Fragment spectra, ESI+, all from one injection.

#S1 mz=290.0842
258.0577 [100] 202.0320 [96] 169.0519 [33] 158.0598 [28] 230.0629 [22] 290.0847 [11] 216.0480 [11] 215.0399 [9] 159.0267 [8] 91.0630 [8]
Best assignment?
C15H16NO3S+; most likely C15H15NO3S as [M+H]+. No structure assigned. tR 407 s.
Annotated peaks: 290.0847 = C15H16NO3S+ precursor; 258.0577 = C14H12NO2S+ (loss of CH4O); 230.0629 = C13H12NOS+ (loss of C2H4O2); 216.0480 = C12H10NOS+ (loss of C3H6O2); 202.0320 = C11H8NOS+ (loss of C4H8O2); 169.0519 = C11H7NO+•; 159.0267 = C10H7S+ (loss of C5H9NO3); 158.0598 = C10H8NO+ (loss of C5H8O2S)

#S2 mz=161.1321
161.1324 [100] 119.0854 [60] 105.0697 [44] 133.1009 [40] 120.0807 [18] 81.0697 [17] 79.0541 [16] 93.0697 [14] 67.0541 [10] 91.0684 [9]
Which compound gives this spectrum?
Losses from the precursor: C2H4 to 133.1009, C3H6 to 119.0854, C4H8 to 105.0697, C5H8 to 93.0697. Formula candidates: C12H17+ (score 0.90, explains 79%). If C12H17+: assigned ions: 133.1009 C10H13+, 119.0854 C9H11+, 105.0697 C8H9+, 93.0697 C7H9+, 81.0697 C6H9+, 79.0541 C6H7+, 67.0541 C5H7+. tR 383 s.

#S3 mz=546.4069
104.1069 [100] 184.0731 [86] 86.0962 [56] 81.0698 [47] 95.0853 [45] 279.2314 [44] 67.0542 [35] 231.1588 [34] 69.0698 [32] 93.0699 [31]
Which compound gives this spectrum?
Small ions: 104.1069 C5H14NO+, 95.0853 C7H11+, 93.0699 C7H9+, 86.0962 C5H12N+, 81.0698 C6H9+, 69.0698 C5H9+, 67.0542 C5H7+. Commonly read as 104.1069 (choline), though other structures fit. tR 439 s.

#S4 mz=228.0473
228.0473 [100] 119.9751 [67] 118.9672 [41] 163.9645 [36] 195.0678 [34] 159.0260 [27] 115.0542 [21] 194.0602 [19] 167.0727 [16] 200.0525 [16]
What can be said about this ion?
Ion formula probably C13H10NOS+. The call may need more than this one scan. tR 404 s.

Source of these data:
Source: Mus musculus
MS platform: Q Exactive
Study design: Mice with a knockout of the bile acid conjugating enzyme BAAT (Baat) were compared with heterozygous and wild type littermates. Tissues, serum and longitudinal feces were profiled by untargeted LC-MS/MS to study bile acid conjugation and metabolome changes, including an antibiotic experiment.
This injection: extract: 70% methanol; material: cecum
Dataset: BAAT knockout mouse metabolome
